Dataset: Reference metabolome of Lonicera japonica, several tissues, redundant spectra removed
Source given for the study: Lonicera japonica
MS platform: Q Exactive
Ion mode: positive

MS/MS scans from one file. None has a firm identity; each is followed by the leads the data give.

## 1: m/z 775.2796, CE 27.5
strong (>30%): 167.070 [C9H11O3+] 181.049 [C9H9O4+] 385.128 [C21H21O7+]
medium (5-30%): 85.029 [C4H5O2+] 91.055 [C7H7+] 115.054 [C9H7+] 117.070 [C9H9+] 123.044 [C7H7O2+] 137.060 [C8H9O2+] 145.065 [C10H9O+] 147.044 [C9H7O2+] 173.060 [C11H9O2+] 205.086 [C12H13O3+] 233.080 235.096 [C13H15O4+] 357.133 [C20H21O6+] 387.144 [C21H23O7+] 417.154 613.227 [C32H37O12+] 775.280 [C38H47O17+ precursor]
weak (<5%): 107.050 [C7H7O+] 119.049 [C8H7O+]
Interpretation: Likely formula C38H46O17 ([M+H]+, ion C38H47O17+). Likely class: Lignan glycosides.

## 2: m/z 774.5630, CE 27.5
strong (>30%): 86.097 [C5H12N+] 184.073 [C5H15NO4P+]
medium (5-30%): 60.082 [C3H10N+] 125.000 [C2H6O4P+]
weak (<5%): 71.074 98.985 104.107 185.077 756.554
Interpretation: Likely formula C42H80NO9P ([M+H]+, ion C42H81NO9P+).

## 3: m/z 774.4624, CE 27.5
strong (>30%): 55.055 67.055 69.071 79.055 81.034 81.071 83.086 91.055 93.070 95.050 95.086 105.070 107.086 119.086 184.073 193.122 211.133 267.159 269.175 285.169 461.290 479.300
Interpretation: Low-mass fragments fit 119.086 C9H11+, 107.086 C8H11+, 105.070 C8H9+, 95.086 C7H11+, 95.050 C6H7O+, 93.070 C7H9+, 91.055 C7H7+, 83.086 C6H11+, 81.071 C6H9+, 81.034 C5H5O+, 79.055 C6H7+. Possible markers: 91.055 (benzyl or tropylium).

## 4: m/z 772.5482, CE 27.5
strong (>30%): 86.097 [C5H12N+] 184.073 [C5H15NO4P+]
medium (5-30%): 60.082 [C3H10N+] 125.000 [C2H6O4P+] 772.548 [C42H79NO9P+ precursor]
weak (<5%): 71.074 98.985 104.107
Interpretation: Likely the lipid PC 34:3;O (C42H78NO9P, [M+H]+).

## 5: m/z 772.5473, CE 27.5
strong (>30%): 184.073 [C5H15NO4P+]
medium (5-30%): 60.082 [C3H10N+] 86.097 [C5H12N+] 125.000 [C2H6O4P+]
weak (<5%): 71.074 98.985 754.538
Interpretation: Likely the lipid PC 34:3;O (C42H78NO9P, [M+H]+).

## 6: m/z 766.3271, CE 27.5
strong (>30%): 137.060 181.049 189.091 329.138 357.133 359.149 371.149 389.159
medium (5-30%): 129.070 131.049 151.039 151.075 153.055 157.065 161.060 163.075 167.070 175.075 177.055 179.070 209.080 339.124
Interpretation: Low-mass fragments fit 153.055 C8H9O3+, 151.039 C8H7O3+, 131.049 C9H7O+, 129.070 C10H9+.

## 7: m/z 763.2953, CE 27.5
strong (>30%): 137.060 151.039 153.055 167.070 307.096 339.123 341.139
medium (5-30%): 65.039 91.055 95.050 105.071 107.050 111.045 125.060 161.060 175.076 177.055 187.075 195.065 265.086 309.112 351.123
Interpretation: Low-mass fragments fit 153.055 C8H9O3+, 125.060 C7H9O2+, 111.045 C6H7O2+, 107.050 C7H7O+, 105.071 C8H9+, 95.050 C6H7O+, 91.055 C7H7+. Possible markers: 91.055 (benzyl or tropylium).

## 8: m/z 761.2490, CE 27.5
strong (>30%): 95.050 [C6H7O+] 107.049 [C7H7O+] 151.039 [C8H7O3+] 195.065 [C10H11O4+]
medium (5-30%): 79.055 [C6H7+] 97.029 [C5H5O2+] 103.055 [C8H7+] 109.029 [C6H5O2+] 121.065 [C8H9O+] 123.044 [C7H7O2+] 125.023 [C6H5O3+] 149.060 [C9H9O2+] 153.055 [C8H9O3+] 165.055 [C9H9O3+] 177.055 [C10H9O3+] 213.075 [C10H13O5+] 225.075 [C11H13O5+]
weak (<5%): 69.034 [C4H5O+] 85.029 125.060 [C7H9O2+] 339.106 357.118
Interpretation: Tentatively C=CC1C(OC2OC(COC3CC4C(=COC(OC5OC(CO)C(O)C(O)C5O)C4C=C)C(=O)O3)C(O)C(O)C2O)OC=C(C(=O)OC)C1CC(=O)O or a related isomer (C33H44O20, [M+H]+).
Chance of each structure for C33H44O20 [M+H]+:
- C=CC1C(OC2OC(COC3CC4C(=COC(OC5OC(CO)C(O)C(O)C5O)C4C=C)C(=O)O3)C(O)C(O)C2O)OC=C(C(=O)OC)C1CC(=O)O (26%)
- other (74%)

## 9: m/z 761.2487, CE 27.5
strong (>30%): 95.050 [C6H7O+] 107.050 [C7H7O+] 151.039 [C8H7O3+] 195.065 [C10H11O4+]
medium (5-30%): 79.055 [C6H7+] 93.070 [C7H9+] 97.029 [C5H5O2+] 109.029 [C6H5O2+] 121.065 [C8H9O+] 123.044 [C7H7O2+] 125.023 [C6H5O3+] 149.060 [C9H9O2+] 153.055 [C8H9O3+] 165.055 [C9H9O3+] 177.055 [C10H9O3+] 213.076 [C10H13O5+] 225.076 [C11H13O5+]
weak (<5%): 69.034 [C4H5O+] 85.029 [C4H5O2+] 103.054 [C8H7+] 135.044 [C8H7O2+] 137.060 [C8H9O2+]
Interpretation: Tentatively C=CC1C(OC2OC(COC3CC4C(=COC(OC5OC(CO)C(O)C(O)C5O)C4C=C)C(=O)O3)C(O)C(O)C2O)OC=C(C(=O)OC)C1CC(=O)O or a related isomer (C33H44O20, [M+H]+).
Chance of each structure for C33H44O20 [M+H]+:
- C=CC1C(OC2OC(COC3CC4C(=COC(OC5OC(CO)C(O)C(O)C5O)C4C=C)C(=O)O3)C(O)C(O)C2O)OC=C(C(=O)OC)C1CC(=O)O (26%)
- other (74%)

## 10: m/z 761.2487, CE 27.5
strong (>30%): 95.050 [C6H7O+] 107.050 [C7H7O+] 151.039 [C8H7O3+] 195.065 [C10H11O4+]
medium (5-30%): 79.055 [C6H7+] 93.070 [C7H9+] 97.029 [C5H5O2+] 109.029 [C6H5O2+] 121.065 [C8H9O+] 123.044 [C7H7O2+] 125.023 [C6H5O3+] 149.060 [C9H9O2+] 153.055 [C8H9O3+] 165.055 [C9H9O3+] 177.055 [C10H9O3+] 213.076 [C10H13O5+] 225.076 [C11H13O5+]
weak (<5%): 69.034 [C4H5O+] 85.029 [C4H5O2+] 103.054 [C8H7+] 135.044 [C8H7O2+] 137.060 [C8H9O2+]
Interpretation: Tentatively C=CC1C(OC2OC(COC3CC4C(=COC(OC5OC(CO)C(O)C(O)C5O)C4C=C)C(=O)O3)C(O)C(O)C2O)OC=C(C(=O)OC)C1CC(=O)O or a related isomer (C33H44O20, [M+H]+).
Chance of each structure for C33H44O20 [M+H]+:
- C=CC1C(OC2OC(COC3CC4C(=COC(OC5OC(CO)C(O)C(O)C5O)C4C=C)C(=O)O3)C(O)C(O)C2O)OC=C(C(=O)OC)C1CC(=O)O (26%)
- other (74%)

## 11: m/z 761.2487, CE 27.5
strong (>30%): 95.050 [C6H7O+] 107.049 [C7H7O+] 125.023 [C6H5O3+] 151.039 [C8H7O3+] 537.160 [C25H29O13+]
medium (5-30%): 97.029 [C5H5O2+] 103.055 [C8H7+] 109.029 [C6H5O2+] 121.065 [C8H9O+] 123.044 [C7H7O2+] 139.039 [C7H7O3+] 149.060 [C9H9O2+] 153.055 [C8H9O3+] 159.044 [C10H7O2+] 165.055 [C9H9O3+] 177.055 [C10H9O3+] 195.065 [C10H11O4+] 211.060 [C10H11O5+] 229.071 [C10H13O6+] 243.086 [C11H15O6+]
weak (<5%): 69.034 [C4H5O+] 79.055 [C6H7+]
Interpretation: Tentatively C=CC1C(OC2OC(COC3CC4C(=COC(OC5OC(CO)C(O)C(O)C5O)C4C=C)C(=O)O3)C(O)C(O)C2O)OC=C(C(=O)OC)C1CC(=O)O or a related isomer (C33H44O20, [M+H]+).
Chance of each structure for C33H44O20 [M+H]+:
- C=CC1C(OC2OC(COC3CC4C(=COC(OC5OC(CO)C(O)C(O)C5O)C4C=C)C(=O)O3)C(O)C(O)C2O)OC=C(C(=O)OC)C1CC(=O)O (26%)
- other (74%)

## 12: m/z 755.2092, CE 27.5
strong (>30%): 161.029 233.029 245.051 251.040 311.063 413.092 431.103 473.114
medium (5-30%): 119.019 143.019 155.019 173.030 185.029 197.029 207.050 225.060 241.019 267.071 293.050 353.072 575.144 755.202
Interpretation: Losses from the precursor: C12H20O10 to 431.103.

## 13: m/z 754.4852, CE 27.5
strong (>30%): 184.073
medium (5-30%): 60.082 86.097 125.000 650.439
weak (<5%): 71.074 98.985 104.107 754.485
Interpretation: Tentative formulas, best first: C37H73NO12P+, score 0.22; C42H69NNaO9+, score 0.14. Low-mass fragments fit 86.097 C5H12N+.

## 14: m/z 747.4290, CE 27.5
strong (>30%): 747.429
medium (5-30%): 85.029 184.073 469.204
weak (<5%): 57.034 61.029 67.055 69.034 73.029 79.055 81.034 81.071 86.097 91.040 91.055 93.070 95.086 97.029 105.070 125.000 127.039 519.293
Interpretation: Low-mass fragments fit 127.039 C6H7O3+, 105.070 C8H9+, 97.029 C5H5O2+, 95.086 C7H11+, 93.070 C7H9+, 91.055 C7H7+, 91.040 C3H7O3+, 86.097 C5H12N+, 85.029 C4H5O2+, 81.071 C6H9+, 81.034 C5H5O+. Possible markers: 91.055 (benzyl or tropylium).

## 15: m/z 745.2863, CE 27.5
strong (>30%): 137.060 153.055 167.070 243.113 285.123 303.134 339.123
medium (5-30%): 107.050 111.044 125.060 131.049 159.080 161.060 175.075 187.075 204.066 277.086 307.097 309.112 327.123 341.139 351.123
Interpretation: Tentative formulas, best first: C29H49N2O20+, score 0.24. Low-mass fragments fit 159.080 C11H11O+, 153.055 C8H9O3+, 125.060 C7H9O2+, 111.044 C6H7O2+, 107.050 C7H7O+.

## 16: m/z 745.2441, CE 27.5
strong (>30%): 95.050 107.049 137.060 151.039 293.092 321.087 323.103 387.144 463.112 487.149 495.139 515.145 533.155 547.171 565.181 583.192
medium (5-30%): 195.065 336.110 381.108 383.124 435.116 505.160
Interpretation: Tentative formulas, best first: C35H41N2O16+, score 0.34. Losses from the precursor: C6H10O5 to 583.192, C6H12O6 to 565.181. Low-mass fragments fit 107.049 C7H7O+, 95.050 C6H7O+.

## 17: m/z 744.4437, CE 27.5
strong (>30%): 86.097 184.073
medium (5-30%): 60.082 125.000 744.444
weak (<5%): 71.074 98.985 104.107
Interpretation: Tentative formulas, best first: C38H67NO11P+, score 0.25. Low-mass fragments fit 86.097 C5H12N+.

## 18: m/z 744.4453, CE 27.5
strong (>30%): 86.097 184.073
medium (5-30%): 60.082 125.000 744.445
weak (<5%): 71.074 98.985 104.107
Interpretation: Tentative formulas, best first: C38H67NO11P+, score 0.09. Low-mass fragments fit 86.097 C5H12N+.

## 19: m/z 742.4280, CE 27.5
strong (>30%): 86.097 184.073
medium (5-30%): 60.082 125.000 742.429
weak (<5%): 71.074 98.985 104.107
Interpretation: Tentative formulas, best first: C38H65NO11P+, score 0.17. Low-mass fragments fit 86.097 C5H12N+.

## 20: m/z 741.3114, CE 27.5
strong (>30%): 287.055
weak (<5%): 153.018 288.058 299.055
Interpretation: Tentative formulas, best first: C39H49O14+, score 0.71. If right, neutral C39H48O14, [M+H]+. Assuming C39H49O14+: assigned ions: 287.055 C15H11O6+, 153.018 C7H5O4+.

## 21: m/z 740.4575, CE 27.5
strong (>30%): 67.055 [C5H7+] 79.055 [C6H7+] 81.071 [C6H9+] 93.070 [C7H9+] 95.086 [C7H11+] 107.086 [C8H11+] 283.154 [C15H23O5+] 335.258 [C21H35O3+] 543.368 [C33H51O6+]
medium (5-30%): 55.055 [C4H7+] 57.034 [C3H5O+] 69.071 [C5H9+] 83.086 [C6H11+] 91.055 [C7H7+] 105.070 [C8H9+] 109.102 [C8H13+] 119.086 [C9H11+] 121.101 [C9H13+] 135.117 [C10H15+] 145.101 [C11H13+] 163.112 [C11H15O+] 261.222 [C18H29O+]
Interpretation: Ion formula probably C39H66NO12+.

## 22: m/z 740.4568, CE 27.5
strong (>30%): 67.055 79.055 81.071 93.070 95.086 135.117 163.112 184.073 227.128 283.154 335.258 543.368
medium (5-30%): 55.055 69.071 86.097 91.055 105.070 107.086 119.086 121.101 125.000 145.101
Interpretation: Tentative formulas, best first: C39H66NO12+, score 0.54. Assuming C39H66NO12+: peaks explained: 543.368 C33H51O6+, 335.258 C21H35O3+, 283.154 C15H23O5+, 227.128 C12H19O4+, 163.112 C11H15O+, 145.101 C11H13+, 135.117 C10H15+, 121.101 C9H13+, 119.086 C9H11+, 107.086 C8H11+, 105.070 C8H9+, 95.086 C7H11+, 93.070 C7H9+, 91.055 C7H7+, 81.071 C6H9+, 79.055 C6H7+, 69.071 C5H9+, 67.055 C5H7+, 55.055 C4H7+.
